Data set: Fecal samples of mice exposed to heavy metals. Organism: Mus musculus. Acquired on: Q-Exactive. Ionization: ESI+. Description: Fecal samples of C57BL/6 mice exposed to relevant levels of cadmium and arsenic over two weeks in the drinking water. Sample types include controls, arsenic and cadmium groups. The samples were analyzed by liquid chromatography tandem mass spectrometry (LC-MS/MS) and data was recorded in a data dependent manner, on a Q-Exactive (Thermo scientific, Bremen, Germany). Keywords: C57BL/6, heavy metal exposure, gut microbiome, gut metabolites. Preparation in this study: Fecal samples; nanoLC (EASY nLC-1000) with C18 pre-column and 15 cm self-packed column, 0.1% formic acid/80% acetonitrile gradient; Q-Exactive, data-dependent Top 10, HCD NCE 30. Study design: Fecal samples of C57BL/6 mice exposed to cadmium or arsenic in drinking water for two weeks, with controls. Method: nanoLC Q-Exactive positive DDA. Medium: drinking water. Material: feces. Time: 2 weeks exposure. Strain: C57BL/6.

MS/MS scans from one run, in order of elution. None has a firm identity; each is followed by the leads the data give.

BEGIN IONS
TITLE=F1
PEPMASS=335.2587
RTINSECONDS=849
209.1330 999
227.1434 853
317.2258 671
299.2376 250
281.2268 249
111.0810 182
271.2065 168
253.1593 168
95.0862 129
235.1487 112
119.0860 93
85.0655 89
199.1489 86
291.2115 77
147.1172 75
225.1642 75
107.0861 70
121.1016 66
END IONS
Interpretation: C21H35O3+; most likely C21H34O3 as [M+H]+. No structure assigned. Much of the strong signal is not assigned to this ion.

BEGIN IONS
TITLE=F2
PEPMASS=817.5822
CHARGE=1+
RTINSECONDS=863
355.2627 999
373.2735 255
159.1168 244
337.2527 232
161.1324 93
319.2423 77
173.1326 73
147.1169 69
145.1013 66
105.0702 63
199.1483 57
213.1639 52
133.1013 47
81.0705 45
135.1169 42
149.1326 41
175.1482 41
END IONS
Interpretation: The ion is C48H81O10+.

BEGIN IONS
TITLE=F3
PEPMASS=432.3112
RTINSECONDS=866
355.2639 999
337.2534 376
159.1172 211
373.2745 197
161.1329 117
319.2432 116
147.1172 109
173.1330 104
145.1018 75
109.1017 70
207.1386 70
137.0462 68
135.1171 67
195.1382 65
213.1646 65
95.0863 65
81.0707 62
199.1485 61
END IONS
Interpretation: Tentative composition C26H42NO4+. This ion alone may not settle the call. Confidence 0.81.
Fragment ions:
- 81.0707 C6H9+
- 95.0863 C7H11+
- 109.1017 C8H13+
- 135.1171 C10H15+
- 145.1018 C11H13+
- 147.1172 C11H15+
- 159.1172 C12H15+
- 161.1329 C12H17+
- 173.1330 C13H17+
- 195.1382 C12H19O2+
- 199.1485 C15H19+
- 207.1386 C13H19O2+
- 213.1646 C16H21+
- 319.2432 C24H31+
- 337.2534 C24H33O+
- 355.2639 C24H35O2+
- 373.2745 C24H37O3+

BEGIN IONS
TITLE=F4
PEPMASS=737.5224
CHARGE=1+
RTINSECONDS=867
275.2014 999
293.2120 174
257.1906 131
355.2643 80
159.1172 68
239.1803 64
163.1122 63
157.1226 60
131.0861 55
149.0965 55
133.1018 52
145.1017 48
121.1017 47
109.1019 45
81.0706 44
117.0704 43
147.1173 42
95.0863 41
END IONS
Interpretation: Ranked ion formulas (unconfirmed): C42H73O10+ 0.76. The first would be C42H72O10 as [M+H]+. Under C42H73O10+: assigned ions: 355.2643 C24H35O2+, 293.2120 C18H29O3+, 275.2014 C18H27O2+, 257.1906 C18H25O+, 239.1803 C18H23+, 163.1122 C11H15O+, 159.1172 C12H15+, 157.1226 C9H17O2+, 149.0965 C10H13O+, 147.1173 C11H15+, 145.1017 C11H13+, 133.1018 C10H13+, 131.0861 C10H11+, 121.1017 C9H13+, 117.0704 C9H9+, 109.1019 C8H13+, 95.0863 C7H11+, 81.0706 C6H9+. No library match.

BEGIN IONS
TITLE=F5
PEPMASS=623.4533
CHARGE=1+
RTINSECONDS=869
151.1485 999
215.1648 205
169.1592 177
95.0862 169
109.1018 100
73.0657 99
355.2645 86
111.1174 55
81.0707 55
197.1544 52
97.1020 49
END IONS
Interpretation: C36H63O8+; most likely C36H62O8 as [M+H]+. No structure assigned. Class: Steroids and steroid derivatives. Confidence 0.71.
Fragment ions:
- 73.0657 C4H9O+
- 81.0707 C6H9+
- 95.0862 C7H11+
- 97.1020 C7H13+
- 109.1018 C8H13+
- 111.1174 C8H15+
- 151.1485 C11H19+
- 169.1592 C11H21O+
- 197.1544 C12H21O2+
- 215.1648 C12H23O3+

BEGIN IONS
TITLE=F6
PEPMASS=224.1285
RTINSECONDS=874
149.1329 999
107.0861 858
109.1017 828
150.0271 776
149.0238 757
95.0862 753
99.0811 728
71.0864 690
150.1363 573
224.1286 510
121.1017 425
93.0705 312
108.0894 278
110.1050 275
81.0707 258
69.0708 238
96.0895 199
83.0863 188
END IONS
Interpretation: Tentative composition C12H18NO3+. Confidence 0.81.
Fragment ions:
- 69.0708 C5H9+
- 71.0864 C5H11+
- 81.0707 C6H9+
- 83.0863 C6H11+
- 93.0705 C7H9+
- 95.0862 C7H11+
- 99.0811 C6H11O+
- 107.0861 C8H11+
- 109.1017 C8H13+
- 121.1017 C9H13+
- 149.1329 C11H17+
- 224.1286 C12H18NO3+ (precursor)

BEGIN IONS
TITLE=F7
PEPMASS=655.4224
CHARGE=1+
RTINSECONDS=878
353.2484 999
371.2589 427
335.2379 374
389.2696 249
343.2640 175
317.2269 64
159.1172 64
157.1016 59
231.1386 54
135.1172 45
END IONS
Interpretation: Ranked ion formulas (unconfirmed): C39H59O8+ 0.70. The first would be C39H58O8 as [M+H]+. Under C39H59O8+: fragment formulas: 389.2696 C24H37O4+, 371.2589 C24H35O3+, 353.2484 C24H33O2+, 343.2640 C23H35O2+, 335.2379 C24H31O+, 317.2269 C24H29+, 231.1386 C15H19O2+, 159.1172 C12H15+, 157.1016 C12H13+, 135.1172 C10H15+. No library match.

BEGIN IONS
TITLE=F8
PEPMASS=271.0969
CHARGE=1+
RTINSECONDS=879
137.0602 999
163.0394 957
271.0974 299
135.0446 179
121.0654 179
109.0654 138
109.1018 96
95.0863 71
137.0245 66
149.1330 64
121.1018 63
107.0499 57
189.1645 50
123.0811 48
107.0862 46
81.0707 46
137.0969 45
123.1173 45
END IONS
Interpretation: [M+H]+ of C16H14O4; a weak lead is sativanone, COc1ccc(C2COc3cc(O)ccc3C2=O)cc1 or something close to it. Confidence 0.51.
Fragment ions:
- 81.0707 C6H9+
- 107.0499 C7H7O+
- 107.0862 C8H11+
- 109.0654 C7H9O+
- 121.0654 C8H9O+
- 123.0811 C8H11O+
- 135.0446 C8H7O2+
- 137.0245 C7H5O3+
- 137.0602 C8H9O2+
- 163.0394 C9H7O3+
- 271.0974 C16H15O4+ (precursor)
Possible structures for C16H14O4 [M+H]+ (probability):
- sativanone, COc1ccc(C2COc3cc(O)ccc3C2=O)cc1: 22%
- other: 78%

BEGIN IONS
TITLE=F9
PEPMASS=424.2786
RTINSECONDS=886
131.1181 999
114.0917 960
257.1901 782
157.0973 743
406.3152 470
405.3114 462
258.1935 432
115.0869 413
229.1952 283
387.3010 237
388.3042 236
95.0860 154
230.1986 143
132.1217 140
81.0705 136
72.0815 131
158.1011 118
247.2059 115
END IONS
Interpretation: Precursor loses HCl to 388.3042. Small ions: 115.0869 C5H11N2O+, 95.0860 C7H11+, 81.0705 C6H9+, 72.0815 C4H10N+. Formula: undetermined. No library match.

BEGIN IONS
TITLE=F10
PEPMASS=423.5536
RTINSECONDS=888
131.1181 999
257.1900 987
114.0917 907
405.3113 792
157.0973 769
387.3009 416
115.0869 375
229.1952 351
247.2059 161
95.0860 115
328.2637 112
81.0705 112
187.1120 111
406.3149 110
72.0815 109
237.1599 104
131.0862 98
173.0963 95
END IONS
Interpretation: Small ions: 131.0862 C10H11+, 115.0869 C5H11N2O+, 95.0860 C7H11+, 81.0705 C6H9+, 72.0815 C4H10N+. Formula: undetermined. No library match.

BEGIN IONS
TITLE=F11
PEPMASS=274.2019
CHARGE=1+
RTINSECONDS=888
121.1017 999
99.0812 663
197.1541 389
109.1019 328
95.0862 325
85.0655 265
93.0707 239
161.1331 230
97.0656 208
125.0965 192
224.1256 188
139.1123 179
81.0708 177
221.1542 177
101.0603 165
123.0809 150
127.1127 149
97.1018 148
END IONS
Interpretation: C14H28NO4+; most likely C14H24O4 as [M+NH4]+. No structure assigned. Confidence 0.82.
Fragment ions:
- 81.0708 C6H9+
- 85.0655 C5H9O+
- 93.0707 C7H9+
- 95.0862 C7H11+
- 97.0656 C6H9O+
- 97.1018 C7H13+
- 99.0812 C6H11O+
- 101.0603 C5H9O2+
- 109.1019 C8H13+
- 121.1017 C9H13+
- 123.0809 C8H11O+
- 125.0965 C8H13O+
- 127.1127 C8H15O+
- 139.1123 C9H15O+
- 161.1331 C12H17+
- 197.1541 C12H21O2+
- 221.1542 C14H21O2+

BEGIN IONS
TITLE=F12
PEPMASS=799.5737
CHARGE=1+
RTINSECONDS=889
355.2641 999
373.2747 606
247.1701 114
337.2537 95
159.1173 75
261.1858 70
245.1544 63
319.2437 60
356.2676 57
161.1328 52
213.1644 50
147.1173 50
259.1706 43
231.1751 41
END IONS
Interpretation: Tentative composition C48H79O9+. This ion alone may not settle the call. Confidence 0.83.
Fragment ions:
- 147.1173 C11H15+
- 159.1173 C12H15+
- 161.1328 C12H17+
- 213.1644 C16H21+
- 231.1751 C16H23O+
- 245.1544 C16H21O2+
- 247.1701 C16H23O2+
- 259.1706 C17H23O2+
- 261.1858 C17H25O2+
- 319.2437 C24H31+
- 337.2537 C24H33O+
- 355.2641 C24H35O2+
- 373.2747 C24H37O3+

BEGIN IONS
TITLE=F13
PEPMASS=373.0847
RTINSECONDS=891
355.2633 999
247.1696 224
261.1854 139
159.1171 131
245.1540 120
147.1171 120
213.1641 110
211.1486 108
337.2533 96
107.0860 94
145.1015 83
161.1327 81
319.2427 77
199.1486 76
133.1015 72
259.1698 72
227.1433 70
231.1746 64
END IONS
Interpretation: Small ions: 161.1327 C12H17+, 159.1171 C12H15+, 147.1171 C11H15+, 145.1015 C11H13+, 133.1015 C10H13+, 107.0860 C8H11+. Formula: undetermined. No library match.

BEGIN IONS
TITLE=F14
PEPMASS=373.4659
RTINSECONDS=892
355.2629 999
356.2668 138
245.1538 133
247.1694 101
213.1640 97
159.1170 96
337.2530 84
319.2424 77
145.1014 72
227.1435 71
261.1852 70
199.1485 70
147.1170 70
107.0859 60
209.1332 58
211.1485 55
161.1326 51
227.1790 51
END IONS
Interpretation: Small ions: 161.1326 C12H17+, 159.1170 C12H15+, 147.1170 C11H15+, 145.1014 C11H13+, 107.0859 C8H11+. Formula: undetermined. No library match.

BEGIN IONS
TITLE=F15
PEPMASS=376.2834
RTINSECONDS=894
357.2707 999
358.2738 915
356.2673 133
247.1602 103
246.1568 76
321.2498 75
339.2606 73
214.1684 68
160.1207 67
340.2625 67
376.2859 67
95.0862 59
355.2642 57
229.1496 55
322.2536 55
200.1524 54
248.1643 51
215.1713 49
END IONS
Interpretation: Precursor loses H2O to 358.2738. Small ions: 95.0862 C7H11+. Formula: undetermined. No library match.

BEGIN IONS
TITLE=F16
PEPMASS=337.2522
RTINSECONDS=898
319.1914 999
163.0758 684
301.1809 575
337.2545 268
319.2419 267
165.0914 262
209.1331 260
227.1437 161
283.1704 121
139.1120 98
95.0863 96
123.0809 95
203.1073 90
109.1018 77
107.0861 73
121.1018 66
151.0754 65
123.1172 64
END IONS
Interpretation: Tentative composition C24H33O+. This scan alone may not settle the call. Much of the strong signal is not assigned to this ion.

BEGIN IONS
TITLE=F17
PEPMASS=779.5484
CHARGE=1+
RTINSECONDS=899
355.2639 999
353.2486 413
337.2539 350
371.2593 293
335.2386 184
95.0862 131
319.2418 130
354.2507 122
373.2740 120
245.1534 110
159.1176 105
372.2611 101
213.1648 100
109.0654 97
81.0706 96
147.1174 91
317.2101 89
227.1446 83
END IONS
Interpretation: Small ions: 159.1176 C12H15+, 147.1174 C11H15+, 109.0654 C7H9O+, 95.0862 C7H11+, 81.0706 C6H9+. Formula: undetermined. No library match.

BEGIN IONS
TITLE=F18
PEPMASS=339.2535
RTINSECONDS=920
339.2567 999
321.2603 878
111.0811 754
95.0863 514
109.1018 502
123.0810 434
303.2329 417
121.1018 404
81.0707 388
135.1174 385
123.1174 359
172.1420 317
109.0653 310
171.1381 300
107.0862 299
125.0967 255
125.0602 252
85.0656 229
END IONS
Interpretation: C20H35O4+; most likely C20H34O4 as [M+H]+. No structure assigned. Confidence 0.91.
Fragment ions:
- 81.0707 C6H9+
- 85.0656 C5H9O+
- 95.0863 C7H11+
- 107.0862 C8H11+
- 109.0653 C7H9O+
- 109.1018 C8H13+
- 111.0811 C7H11O+
- 121.1018 C9H13+
- 123.0810 C8H11O+
- 123.1174 C9H15+
- 125.0602 C7H9O2+
- 125.0967 C8H13O+
- 135.1174 C10H15+
- 171.1381 C10H19O2+
- 303.2329 C20H31O2+
- 339.2567 C20H35O4+ (precursor)

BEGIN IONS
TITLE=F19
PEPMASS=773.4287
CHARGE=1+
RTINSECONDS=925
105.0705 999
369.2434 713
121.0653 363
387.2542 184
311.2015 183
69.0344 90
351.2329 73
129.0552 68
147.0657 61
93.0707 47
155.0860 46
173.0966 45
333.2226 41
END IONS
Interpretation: Small ions: 129.0552 C6H9O3+, 121.0653 C8H9O+, 105.0705 C8H9+, 69.0344 C4H5O+. Formula: undetermined. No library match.

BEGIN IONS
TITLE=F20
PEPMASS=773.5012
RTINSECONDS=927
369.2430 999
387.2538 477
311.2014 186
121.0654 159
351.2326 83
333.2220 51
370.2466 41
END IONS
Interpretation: Tentative composition C48H69O8+. Confidence 0.69.
Fragment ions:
- 121.0654 C8H9O+
- 311.2014 C21H27O2+
- 333.2220 C24H29O+
- 351.2326 C24H31O2+
- 369.2430 C24H33O3+
- 387.2538 C24H35O4+

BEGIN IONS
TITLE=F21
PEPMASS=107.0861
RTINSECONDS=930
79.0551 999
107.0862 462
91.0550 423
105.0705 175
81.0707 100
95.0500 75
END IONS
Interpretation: Tentative composition C8H11+. Confidence 0.82.
Fragment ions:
- 79.0551 C6H7+
- 81.0707 C6H9+
- 91.0550 C7H7+
- 107.0862 C8H11+ (precursor)

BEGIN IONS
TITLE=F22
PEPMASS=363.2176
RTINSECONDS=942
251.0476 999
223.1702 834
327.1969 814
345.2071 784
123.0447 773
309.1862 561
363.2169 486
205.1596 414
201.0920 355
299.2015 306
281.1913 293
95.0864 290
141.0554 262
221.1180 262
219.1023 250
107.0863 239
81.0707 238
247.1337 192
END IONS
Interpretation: C21H31O5+; most likely C21H30O5 as [M+H]+. No structure assigned. Class: Prenol lipids. Confidence 0.95.
Fragment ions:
- 81.0707 C6H9+
- 95.0864 C7H11+
- 107.0863 C8H11+
- 123.0447 C7H7O2+
- 141.0554 C7H9O3+
- 201.0920 C13H13O2+
- 205.1596 C14H21O+
- 219.1023 C13H15O3+
- 221.1180 C13H17O3+
- 223.1702 C14H23O2+
- 247.1337 C15H19O3+
- 281.1913 C20H25O+
- 299.2015 C20H27O2+
- 309.1862 C21H25O2+
- 327.1969 C21H27O3+
- 345.2071 C21H29O4+
- 363.2169 C21H31O5+ (precursor)
Possible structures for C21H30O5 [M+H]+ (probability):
- Tricycloalternarene K, CC(CCCC(C)C1=CCC2(C)OC3=C(CC12)C(=O)CCC3O)C(=O)O: 8%
- CC(CCCC(C)C1=CCC2(C)OC3=C(CC12)C(=O)C(O)CC3)C(=O)O: 4%
- CC(C=O)=CCCC(C)C1=CCC(C)(O)C1CC1=C(O)CCC(O)C1=O: 3%
- other: 85%

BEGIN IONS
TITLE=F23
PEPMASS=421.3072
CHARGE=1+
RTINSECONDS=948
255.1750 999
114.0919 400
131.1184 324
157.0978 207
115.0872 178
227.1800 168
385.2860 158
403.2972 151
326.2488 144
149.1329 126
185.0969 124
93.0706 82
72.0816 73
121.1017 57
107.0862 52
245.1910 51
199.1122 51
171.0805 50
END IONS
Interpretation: C24H41N2O4+; most likely C24H40N2O4 as [M+H]+. No structure assigned. This scan alone may not settle the call. Confidence 0.76.
Fragment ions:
- 72.0816 C4H10N+
- 93.0706 C7H9+
- 107.0862 C8H11+
- 114.0919 C6H12NO+
- 115.0872 C5H11N2O+
- 121.1017 C9H13+
- 131.1184 C6H15N2O+
- 149.1329 C11H17+
- 157.0978 C7H13N2O2+
- 171.0805 C12H11O+
- 185.0969 C13H13O+
- 199.1122 C14H15O+
- 227.1800 C17H23+
- 245.1910 C17H25O+
- 326.2488 C22H32NO+
- 385.2860 C24H37N2O2+
- 403.2972 C24H39N2O3+

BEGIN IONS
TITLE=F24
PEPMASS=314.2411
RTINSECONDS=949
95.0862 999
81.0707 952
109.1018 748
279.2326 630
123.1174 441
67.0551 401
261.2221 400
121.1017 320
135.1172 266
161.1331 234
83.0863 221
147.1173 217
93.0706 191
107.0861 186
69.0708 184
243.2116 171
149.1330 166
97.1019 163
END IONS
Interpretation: Tentative composition C18H33O4+. What was isolated is the M+1 isotope of that ion. Confidence 0.80.

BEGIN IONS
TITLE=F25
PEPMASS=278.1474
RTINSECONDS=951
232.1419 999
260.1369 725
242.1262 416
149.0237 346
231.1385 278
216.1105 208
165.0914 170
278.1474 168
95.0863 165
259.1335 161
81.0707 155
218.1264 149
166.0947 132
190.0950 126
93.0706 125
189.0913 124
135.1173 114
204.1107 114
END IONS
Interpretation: The ion is C16H21O4+. What was isolated is the M+1 isotope of that ion.
